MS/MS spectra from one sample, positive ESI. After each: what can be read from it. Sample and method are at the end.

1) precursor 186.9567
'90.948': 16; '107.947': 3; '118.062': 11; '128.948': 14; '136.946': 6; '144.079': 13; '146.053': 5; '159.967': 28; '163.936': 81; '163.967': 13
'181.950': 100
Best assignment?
Likely inorganic or metal-containing ion. This scan alone may not settle the call. Estimated probability 0.77. tR 0.8 min.

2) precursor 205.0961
'144.080': 3; '146.066': 10; '161.995': 5; '163.940': 4; '181.953': 4; '184.030': 5; '188.038': 7; '188.069': 100 (C11H10NO2+ (NH3 lost)); '189.074': 8; '190.077': 4
'194.983': 4; '205.096': 42 (C11H13N2O2+ precursor)
Which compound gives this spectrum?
Likely Tryptophan, NC(Cc1c[nH]c2ccccc12)C(=O)O (C11H12N2O2, [M+H]+). Estimated probability 0.71. tR 0.8 min.
Ranked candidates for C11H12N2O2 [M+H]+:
  0.71 Tryptophan, NC(Cc1c[nH]c2ccccc12)C(=O)O
  0.29 not listed

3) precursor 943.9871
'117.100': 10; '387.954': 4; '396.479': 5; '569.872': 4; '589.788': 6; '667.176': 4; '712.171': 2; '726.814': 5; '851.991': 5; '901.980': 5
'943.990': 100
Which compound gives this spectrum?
Precursor loses C2H2O to 901.980. By mass alone: 117.100 C5H13N2O+. No formula scored well. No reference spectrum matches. tR 0.8 min.

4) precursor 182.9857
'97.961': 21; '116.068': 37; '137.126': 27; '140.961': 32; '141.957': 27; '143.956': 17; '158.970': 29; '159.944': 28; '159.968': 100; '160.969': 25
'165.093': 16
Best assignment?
Likely inorganic or metal-containing ion. This scan alone may not settle the call. Estimated probability 0.73. tR 0.9 min.

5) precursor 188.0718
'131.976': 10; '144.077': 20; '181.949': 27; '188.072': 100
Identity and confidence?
Composition C11H10NO2+; not identified further. This scan alone may not settle the call. tR 0.9 min.

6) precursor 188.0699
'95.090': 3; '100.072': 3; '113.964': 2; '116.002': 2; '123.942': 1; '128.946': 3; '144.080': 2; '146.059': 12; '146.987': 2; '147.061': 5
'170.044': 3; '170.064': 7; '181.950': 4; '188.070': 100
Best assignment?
Composition C11H10NO2+; not identified further. tR 1.4 min.

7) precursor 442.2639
'197.139': 19 (C9H17N4O+); '227.033': 12; '230.117': 100 (C14H16NO2+); '231.116': 15; '244.124': 4 (C5H18N5O6+); '305.160': 14; '312.938': 17; '333.070': 9; '340.215': 15; '354.035': 17
'361.042': 11; '400.133': 11; '423.210': 10
Annotation?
Likely formula C20H35N5O6 ([M+H]+, ion C20H36N5O6+). This scan alone may not settle the call. Estimated probability 0.75. tR 1.7 min.
Ranked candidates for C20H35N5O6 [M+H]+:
  0.08 CCC(C)C(N)C(=O)NC(C(=O)N1CCCC1C(=O)NC(CC(N)=O)C(=O)O)C(C)C (in silico)
  0.04 CC(C)CC(N)C(=O)NC(C(=O)N1CCCC1C(=O)NC(CC(N)=O)C(=O)O)C(C)C (in silico)
  0.88 not listed

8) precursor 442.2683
'169.129': 12; '205.034': 6 (C8H5N4O3+); '230.072': 9; '230.113': 100 (C9H16N3O4+); '231.113': 8; '232.121': 4 (C11H14N5O+); '244.136': 11; '245.114': 7 (C10H17N2O5+); '306.862': 3; '323.124': 6
'326.174': 6; '329.178': 7 (C14H25N4O5+); '333.048': 6; '334.318': 4; '357.232': 3; '361.048': 4; '421.427': 3; '442.267': 34 (C20H36N5O6+ precursor)
Best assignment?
Likely formula C20H35N5O6 ([M+H]+, ion C20H36N5O6+). This scan alone may not settle the call. Estimated probability 0.74. tR 1.7 min.
Ranked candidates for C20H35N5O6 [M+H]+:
  0.08 CCC(C)C(N)C(=O)NC(C(=O)N1CCCC1C(=O)NC(CC(N)=O)C(=O)O)C(C)C (in silico)
  0.04 CC(C)CC(N)C(=O)NC(C(=O)N1CCCC1C(=O)NC(CC(N)=O)C(=O)O)C(C)C (in silico)
  0.88 not listed

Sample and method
Sample origin: Staphylococcus aureus
MS platform: maXis
Clinical group: atopic dermatitis
Material: bacterial isolate extract
Extract: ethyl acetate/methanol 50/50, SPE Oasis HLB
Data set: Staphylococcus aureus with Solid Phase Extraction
